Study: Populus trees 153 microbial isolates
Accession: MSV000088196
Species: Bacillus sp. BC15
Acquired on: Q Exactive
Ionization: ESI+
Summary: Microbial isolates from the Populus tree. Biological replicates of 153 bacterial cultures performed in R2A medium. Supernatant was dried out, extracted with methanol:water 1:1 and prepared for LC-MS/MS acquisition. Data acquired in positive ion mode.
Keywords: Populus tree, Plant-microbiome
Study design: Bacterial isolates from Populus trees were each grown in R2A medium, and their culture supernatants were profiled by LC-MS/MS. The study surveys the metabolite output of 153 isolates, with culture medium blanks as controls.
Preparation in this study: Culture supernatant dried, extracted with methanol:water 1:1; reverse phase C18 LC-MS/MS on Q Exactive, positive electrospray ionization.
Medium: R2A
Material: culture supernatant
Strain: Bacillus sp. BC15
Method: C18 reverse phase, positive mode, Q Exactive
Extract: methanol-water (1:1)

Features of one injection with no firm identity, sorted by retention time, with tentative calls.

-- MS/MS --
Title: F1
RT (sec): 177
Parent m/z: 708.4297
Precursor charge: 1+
110.0714; 66 [C5H8N3+]
116.0707; 69 [C5H10NO2+]
120.0808; 188
129.1021; 81
169.1338; 140 [C9H17N2O+]
197.1286; 347 [C10H17N2O2+]
199.1079; 61 [C9H15N2O3+]
199.1442; 85 [C10H19N2O2+]
201.1236; 147 [C9H17N2O3+]
211.1444; 79 [C11H19N2O2+]
213.1236; 999 [C10H17N2O3+]
214.1269; 62
229.1188; 202 [C10H17N2O4+]
229.1548; 43 [C11H21N2O3+]
234.1089; 45 [C8H16N3O5+]
280.1661; 95 [C14H22N3O3+]
296.1971; 340 [C15H26N3O3+]
298.1767; 369
300.1920; 55 [C14H26N3O4+]
312.1913; 77 [C15H26N3O4+]
331.1656; 62
352.2225; 38
367.2708; 41
369.2505; 182 [C18H33N4O4+]
376.1870; 168
379.2347; 165 [C19H31N4O4+]
395.2658; 159
397.2450; 980
398.2484; 153
451.2918; 40
468.3190; 272
469.3227; 41
478.3030; 409
479.3058; 46
496.3138; 583 [C24H42N5O6+]
497.3169; 104
Call: Likely CC(C)C(NC(=O)C(NC(=O)C1CCCN1C(=O)C(N)C(C)O)C(C)C)C(=O)NC(C(=O)N1CCCC1C(=O)N1CCCC1C(=O)O)C(C)C or a close isomer (C34H57N7O9, [M+H]+). Class: Polypeptides.
Chance of each structure for C34H57N7O9 [M+H]+: 0.79 CC(C)C(NC(=O)C(NC(=O)C1CCCN1C(=O)C(N)C(C)O)C(C)C)C(=O)NC(C(=O)N1CCCC1C(=O)N1CCCC1C(=O)O)C(C)C | 0.21 none of these

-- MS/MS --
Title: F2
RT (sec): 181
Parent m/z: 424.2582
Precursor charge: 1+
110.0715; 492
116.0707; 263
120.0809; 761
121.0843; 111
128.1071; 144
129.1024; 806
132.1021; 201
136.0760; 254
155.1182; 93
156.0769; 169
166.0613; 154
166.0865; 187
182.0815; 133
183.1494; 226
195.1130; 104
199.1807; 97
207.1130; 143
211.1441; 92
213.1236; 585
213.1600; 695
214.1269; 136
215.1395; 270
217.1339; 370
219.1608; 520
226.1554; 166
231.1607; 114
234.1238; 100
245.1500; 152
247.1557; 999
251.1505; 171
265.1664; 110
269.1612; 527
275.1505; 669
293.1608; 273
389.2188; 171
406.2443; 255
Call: By mass alone: 156.0769 C6H10N3O2+, 155.1182 C8H15N2O+, 136.0760 C8H10NO+, 132.1021 C6H14NO2+, 128.1071 C7H14NO+, 116.0707 C5H10NO2+, 110.0715 C5H8N3+.

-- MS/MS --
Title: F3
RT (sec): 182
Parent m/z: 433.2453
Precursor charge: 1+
110.0713; 63 [C5H8N3+]
116.0708; 100 [C5H10NO2+]
120.0809; 410
121.0842; 32
127.0868; 312 [C6H11N2O+]
129.1024; 153
132.1020; 36
143.1182; 50 [C7H15N2O+]
155.0817; 750 [C7H11N2O2+]
156.0852; 33
159.0917; 55 [C10H11N2+]
166.0865; 175 [C9H12NO2+]
171.1129; 68 [C8H15N2O2+]
183.1495; 209 [C10H19N2O+]
188.0707; 191 [C11H10NO2+]
199.1805; 107 [C11H23N2O+]
201.1234; 98 [C9H17N2O3+]
205.0973; 121 [C11H13N2O2+]
211.1444; 144 [C11H19N2O2+]
217.1340; 92 [C13H17N2O+]
223.1080; 54 [C11H15N2O3+]
229.1186; 41 [C10H17N2O4+]
229.1549; 147 [C11H21N2O3+]
240.1711; 102 [C12H22N3O2+]
245.1289; 39
263.1394; 999 [C14H19N2O3+]
264.1432; 81
268.1659; 134 [C13H22N3O3+]
274.1548; 66 [C15H20N3O2+]
279.1707; 40 [C15H23N2O3+]
286.1761; 128 [C13H24N3O4+]
302.1508; 85 [C16H20N3O3+]
320.1233; 34
320.1609; 754 [C16H22N3O4+]
321.1646; 75
433.2453; 163 [precursor]
Call: Ion C22H33N4O5+, likely [M+H]+ of C22H32N4O5; structure open. Class: Polypeptides. This scan alone may not settle the call.

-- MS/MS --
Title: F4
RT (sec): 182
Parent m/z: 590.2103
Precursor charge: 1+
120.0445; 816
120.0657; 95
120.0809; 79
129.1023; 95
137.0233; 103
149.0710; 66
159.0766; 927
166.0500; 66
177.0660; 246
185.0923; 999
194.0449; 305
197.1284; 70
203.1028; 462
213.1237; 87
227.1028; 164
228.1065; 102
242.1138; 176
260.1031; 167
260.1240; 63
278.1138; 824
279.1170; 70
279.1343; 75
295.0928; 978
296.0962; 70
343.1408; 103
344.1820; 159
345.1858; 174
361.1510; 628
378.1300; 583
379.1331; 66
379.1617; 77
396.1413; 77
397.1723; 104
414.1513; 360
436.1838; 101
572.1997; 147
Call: Ranked ion formulas (unconfirmed): C29H33N3NaO9+ 0.13. Losses from the precursor: H2O to 572.1997. By mass alone: 159.0766 C6H11N2O3+.

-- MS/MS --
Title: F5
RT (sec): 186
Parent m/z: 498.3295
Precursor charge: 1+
110.0716; 67 [C5H8N3+]
116.0706; 135 [C5H10NO2+]
120.0809; 293
129.1024; 217
136.0759; 103 [C8H10NO+]
142.1229; 972 [C8H16NO+]
143.1260; 143
155.0815; 149 [C7H11N2O2+]
156.0770; 65 [C6H10N3O2+]
166.0865; 82 [C9H12NO2+]
169.1338; 128 [C9H17N2O+]
171.1131; 53 [C8H15N2O2+]
183.1493; 135 [C10H19N2O+]
185.1652; 64 [C10H21N2O+]
197.1284; 106 [C10H17N2O2+]
201.1023; 177 [C12H13N2O+]
211.1447; 96 [C11H19N2O2+]
215.1394; 999 [C10H19N2O3+]
216.1430; 230
219.1495; 57 [C13H19N2O+]
229.0646; 62 [C17H9O+]
229.1553; 209 [C11H21N2O3+]
230.1140; 67 [C9H16N3O4+]
254.1503; 78 [C12H20N3O3+]
255.2069; 299 [C14H27N2O2+]
256.2106; 68
268.1658; 134 [C13H22N3O3+]
270.1814; 205 [C13H24N3O3+]
271.1290; 61 [C12H19N2O5+]
283.2019; 82 [C15H27N2O3+]
286.1765; 184 [C13H24N3O4+]
302.1504; 51
327.2115; 51
339.2393; 124 [C17H31N4O3+]
367.2342; 69 [C18H31N4O4+]
399.2607; 53 [C19H35N4O5+ (C5H9NO lost)]
Call: Ion C24H44N5O6+, likely [M+H]+ of C24H43N5O6; structure open. Class: Polypeptides. This scan alone may not settle the call.

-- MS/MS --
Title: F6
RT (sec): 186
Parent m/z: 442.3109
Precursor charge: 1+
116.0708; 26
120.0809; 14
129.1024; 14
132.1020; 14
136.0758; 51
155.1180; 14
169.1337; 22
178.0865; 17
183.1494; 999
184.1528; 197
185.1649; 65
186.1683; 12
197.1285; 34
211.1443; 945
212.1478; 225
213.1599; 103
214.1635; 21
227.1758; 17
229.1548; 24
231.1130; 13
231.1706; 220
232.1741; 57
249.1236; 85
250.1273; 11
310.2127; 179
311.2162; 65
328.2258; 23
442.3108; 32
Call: Best ion formula, uncertain: C22H41N4O5+. What was isolated is the M+1 isotope of that ion.

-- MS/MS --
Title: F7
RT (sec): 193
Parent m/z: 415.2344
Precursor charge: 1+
116.0707; 55 [C5H10NO2+]
120.0809; 21
126.0550; 11
129.1023; 20
132.1021; 15
143.1181; 22
159.0920; 28
171.1129; 17
183.1494; 228 [C10H19N2O+]
184.1529; 15
188.0708; 91 [C11H10NO2+]
199.1807; 79 [C11H23N2O+]
205.0974; 95 [C11H13N2O2+]
211.1443; 169 [C11H19N2O2+]
212.1478; 11
215.1390; 12
227.1758; 17
229.1551; 16
245.1863; 24
255.1706; 18
302.1502; 999 [C16H20N3O3+]
303.1536; 99
306.1809; 12
415.2343; 98 [precursor]
Call: Tentatively CCC(C)C(N)C(=O)N1CCCC1C(=O)NC(Cc1c[nH]c2ccccc12)C(=O)O or a related isomer (C22H30N4O4, [M+H]+). Class: Carboxylic acids and derivatives.
Chance of each structure for C22H30N4O4 [M+H]+: 0.11 CC(C)CC(N)C(=O)N1CCCC1C(=O)NC(Cc1c[nH]c2ccccc12)C(=O)O | 0.06 CCC(C)C(N)C(=O)N1CCCC1C(=O)NC(Cc1c[nH]c2ccccc12)C(=O)O | 0.83 none of these

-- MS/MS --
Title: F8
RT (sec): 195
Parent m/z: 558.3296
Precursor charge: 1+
116.0707; 19
120.0809; 67
126.0551; 15
129.1024; 42
132.1019; 13
136.0758; 103 [C8H10NO+]
137.0791; 13
166.0864; 32
169.1335; 41 [C9H17N2O+]
171.1131; 17
171.1489; 29
185.1288; 12
185.1649; 19
187.1078; 12
195.1130; 50 [C10H15N2O2+]
197.1285; 65 [C10H17N2O2+]
199.1441; 37
201.1235; 17
213.1237; 22
213.1598; 22
229.1189; 14
235.1078; 12
242.1504; 37
243.1340; 12
245.1287; 14
263.1026; 20
263.1393; 404 [C14H19N2O3+]
264.1432; 38
279.1341; 21
295.1663; 23
314.1712; 12
328.1871; 20
344.1974; 13
360.1922; 999 [C19H26N3O4+]
361.1954; 132
362.2076; 12
Call: Tentatively CC(C)C(N)C(=O)NC(C(=O)N1CCCC1C(=O)N1CCCC1C(=O)NC(Cc1ccccc1)C(=O)O)C(C)C or a related isomer (C29H43N5O6, [M+H]+). Class: Polypeptides.
Chance of each structure for C29H43N5O6 [M+H]+: 0.66 CC(C)C(N)C(=O)NC(C(=O)N1CCCC1C(=O)N1CCCC1C(=O)NC(Cc1ccccc1)C(=O)O)C(C)C | 0.34 none of these

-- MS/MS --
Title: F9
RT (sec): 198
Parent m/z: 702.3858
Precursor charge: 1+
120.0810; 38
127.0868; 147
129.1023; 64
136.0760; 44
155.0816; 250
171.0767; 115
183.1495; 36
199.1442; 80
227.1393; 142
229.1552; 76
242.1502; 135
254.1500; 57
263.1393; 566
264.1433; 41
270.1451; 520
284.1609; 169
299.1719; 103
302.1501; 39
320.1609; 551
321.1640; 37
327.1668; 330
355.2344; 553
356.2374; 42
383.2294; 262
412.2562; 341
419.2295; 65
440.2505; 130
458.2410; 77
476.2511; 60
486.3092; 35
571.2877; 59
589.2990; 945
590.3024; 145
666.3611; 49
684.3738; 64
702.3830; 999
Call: By mass alone: 171.0767 C7H11N2O3+, 155.0816 C7H11N2O2+, 127.0868 C6H11N2O+.

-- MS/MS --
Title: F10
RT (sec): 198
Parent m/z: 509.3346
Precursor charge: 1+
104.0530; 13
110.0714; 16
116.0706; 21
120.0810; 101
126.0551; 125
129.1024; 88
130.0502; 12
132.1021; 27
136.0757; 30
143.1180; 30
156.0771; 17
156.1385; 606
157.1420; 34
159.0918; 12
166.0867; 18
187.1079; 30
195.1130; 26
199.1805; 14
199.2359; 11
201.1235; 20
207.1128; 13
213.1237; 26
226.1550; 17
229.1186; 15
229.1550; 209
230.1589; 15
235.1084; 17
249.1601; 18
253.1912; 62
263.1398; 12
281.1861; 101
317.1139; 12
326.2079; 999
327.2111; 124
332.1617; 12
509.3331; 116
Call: Ranked ion formulas (unconfirmed): C26H45N4O6+ 0.13. By mass alone: 156.1385 C9H18NO+, 126.0551 C6H8NO2+.

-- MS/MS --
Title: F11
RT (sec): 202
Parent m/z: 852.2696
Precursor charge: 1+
129.1024; 95
137.0235; 184 [C7H5O3+]
139.0866; 89 [C7H11N2O+]
158.8858; 57
159.0767; 262 [C6H11N2O3+]
163.0502; 104 [C8H7N2O2+]
185.0923; 705 [C8H13N2O3+]
194.0450; 216 [C9H8NO4+]
198.8859; 66
229.1550; 58 [C11H21N2O3+]
242.1135; 177 [C10H16N3O4+]
260.0162; 57
264.0982; 999 [C12H14N3O4+]
269.1143; 105
277.0815; 139 [C13H13N2O5+]
282.1072; 64
295.0933; 460
347.1346; 161
365.1454; 174
378.1300; 700
379.1336; 134
383.1567; 174 [C16H23N4O7+]
392.7798; 65
396.1412; 109
422.1678; 267 [C18H24N5O7+]
448.1834; 242
449.1665; 111
474.6711; 67
479.1774; 120
558.1854; 438
559.1847; 91
641.2191; 140
716.2549; 100
Call: Ion C38H42N7O16+, likely [M+H]+ of C38H41N7O16; structure open. Class: Peptidomimetics.
Chance of each structure for C38H41N7O16 [M+H]+: 0.45 Bacillibactin E, CC1OC(=O)C(NC(=O)CNC(=O)c2cccc(O)c2O)C(C)OC(=O)C(NC(=O)CNC(=O)c2cccc(O)c2O)C(C)OC(=O)C1NC(=O)CNC(=O)c1cccnc1 | 0.55 none of these

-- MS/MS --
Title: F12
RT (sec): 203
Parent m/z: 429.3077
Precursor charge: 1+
102.0551; 82 [C4H8NO2+]
110.0715; 78 [C5H8N3+]
116.0707; 99 [C5H10NO2+]
120.0810; 392
121.0842; 73
129.1023; 251
130.0653; 90 [C9H8N+]
132.1022; 190 [C6H14NO2+]
133.0859; 87
136.0758; 101 [C8H10NO+]
157.1339; 716 [C8H17N2O+]
166.0863; 122 [C9H12NO2+]
167.1545; 269 [C10H19N2+]
168.1579; 196
183.1497; 73 [C10H19N2O+]
185.1288; 999 [C9H17N2O2+]
195.1498; 145 [C11H19N2O+]
196.1530; 168
199.1808; 177 [C11H23N2O+]
201.1236; 72 [C9H17N2O3+]
217.0976; 70 [C12H13N2O2+]
218.1009; 64
223.1442; 92 [C12H19N2O2+]
224.1483; 132
227.1759; 152 [C12H23N2O2+]
235.1084; 435 [C12H15N2O3+]
236.1123; 247
245.1864; 811 [C12H25N2O3+]
247.1283; 67 [C10H19N2O5+]
253.1915; 93 [C14H25N2O2+]
281.1286; 170
298.1556; 199
298.2133; 116 [C15H28N3O3+]
319.0737; 65
331.1845; 75
412.2244; 117
Call: Best ion formula, uncertain: C21H41N4O5+.

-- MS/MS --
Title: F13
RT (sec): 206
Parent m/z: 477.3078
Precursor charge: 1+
110.0714; 214 [C5H8N3+]
116.0707; 87 [C5H10NO2+]
120.0809; 294
121.0843; 53
129.1024; 173
130.0654; 62 [C9H8N+]
132.1021; 60 [C6H14NO2+]
141.0659; 83 [C6H9N2O2+]
156.0771; 46 [C6H10N3O2+]
157.1340; 117 [C8H17N2O+]
159.0767; 70 [C6H11N2O3+]
166.0865; 255 [C9H12NO2+]
169.1339; 66 [C9H17N2O+]
171.1492; 103 [C9H19N2O+]
183.1493; 79 [C10H19N2O+]
185.1651; 640 [C10H21N2O+]
186.1684; 69
187.0714; 57 [C7H11N2O4+]
197.1288; 92 [C10H17N2O2+]
199.1444; 202 [C10H19N2O2+]
211.1443; 78 [C11H19N2O2+]
213.1601; 999 [C11H21N2O2+]
214.1638; 63
219.1489; 55 [C13H19N2O+]
226.1556; 45 [C11H20N3O2+]
229.1190; 55 [C10H17N2O4+]
229.1551; 81 [C11H21N2O3+]
241.1189; 52 [C11H17N2O4+]
263.1395; 132 [C14H19N2O3+]
264.1428; 117
265.1550; 584 [C14H21N2O3+]
266.1585; 50
267.2070; 62 [C15H27N2O2+]
279.1706; 89 [C15H23N2O3+]
312.2282; 66 [C16H30N3O3+]
315.2034; 61 [C14H27N4O4+]
Call: Ion C25H41N4O5+, likely [M+H]+ of C25H40N4O5; structure open. This scan alone may not settle the call.

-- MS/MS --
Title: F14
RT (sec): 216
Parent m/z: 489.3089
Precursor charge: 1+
102.0676; 67
103.0390; 41 [C4H7O3+]
104.0530; 231
110.0714; 34
116.0707; 73 [C5H10NO2+]
120.0808; 95
124.0807; 61
129.1024; 54
131.0702; 36
132.1019; 37
133.0861; 557
155.0992; 57
166.0863; 36
171.1130; 46 [C8H15N2O2+]
177.1124; 190
183.1494; 654 [C10H19N2O+]
184.1525; 37
199.1076; 32
199.1807; 380 [C11H23N2O+]
200.1838; 33
211.1444; 999 [C11H19N2O2+]
212.1480; 74
215.1392; 37
227.1758; 328 [C12H23N2O2+]
228.1790; 32
229.1551; 126 [C11H21N2O3+]
233.1649; 33
261.1601; 41 [C15H21N2O2+]
263.1405; 556
264.1437; 39
279.1707; 109 [C15H23N2O3+]
312.1921; 60 [C15H26N3O4+]
324.2291; 87 [C17H30N3O3+]
376.2234; 452 [C20H30N3O4+]
377.2272; 63
489.3085; 155 [precursor]
Call: Ion C26H41N4O5+, likely [M+H]+ of C26H40N4O5; structure open. Class: Polypeptides. This scan alone may not settle the call.

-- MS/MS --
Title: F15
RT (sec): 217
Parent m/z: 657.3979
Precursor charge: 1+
120.0810; 22
126.0551; 22
166.0866; 14
169.1337; 26
171.1494; 23
195.1128; 24
197.1286; 50 [C10H17N2O2+]
199.1442; 85 [C10H19N2O2+]
213.1235; 16
263.1394; 272 [C14H19N2O3+]
264.1435; 21
296.1972; 28
298.2126; 20
324.1921; 13
360.1923; 999 [C19H26N3O4+]
361.1958; 129
459.2605; 28
Call: Likely CC(C)C(N)C(=O)NC(C(=O)NC(C(=O)N1CCCC1C(=O)N1CCCC1C(=O)NC(Cc1ccccc1)C(=O)O)C(C)C)C(C)C or a close isomer (C34H52N6O7, [M+H]+). Class: Polypeptides.
Chance of each structure for C34H52N6O7 [M+H]+: 0.72 CC(C)C(N)C(=O)NC(C(=O)NC(C(=O)N1CCCC1C(=O)N1CCCC1C(=O)NC(Cc1ccccc1)C(=O)O)C(C)C)C(C)C | 0.28 none of these

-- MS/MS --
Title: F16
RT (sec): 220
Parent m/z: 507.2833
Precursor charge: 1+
110.0713; 42 [C5H8N3+]
116.0705; 50 [C5H10NO2+]
120.0809; 999
121.0840; 51
129.1022; 115
132.1020; 61 [C6H14NO2+]
157.1332; 33
166.0867; 109 [C9H12NO2+]
183.1128; 53 [C9H15N2O2+]
201.1029; 32
201.1235; 526 [C9H17N2O3+]
213.1227; 29
217.1337; 67 [C13H17N2O+]
229.1186; 686 [C10H17N2O4+]
229.1546; 35
230.1216; 58
233.1649; 46 [C14H21N2O+]
235.1081; 317 [C12H15N2O3+]
236.1118; 38
245.1291; 56 [C14H17N2O2+]
263.1031; 282 [C13H15N2O4+]
263.1394; 97 [C14H19N2O3+]
279.1707; 437 [C15H23N2O3+]
280.1739; 44
282.1241; 79
308.1032; 28
313.1550; 35
330.1820; 106 [C18H24N3O3+]
331.1656; 43 [C18H23N2O4+]
342.2037; 28
348.1923; 221 [C18H26N3O4+]
349.1953; 32
376.1880; 103 [C19H26N3O5+]
394.1736; 45
394.1980; 53 [C19H28N3O6+]
424.1847; 56
Call: Ion C25H39N4O7+, likely [M+H]+ of C25H38N4O7; structure open.
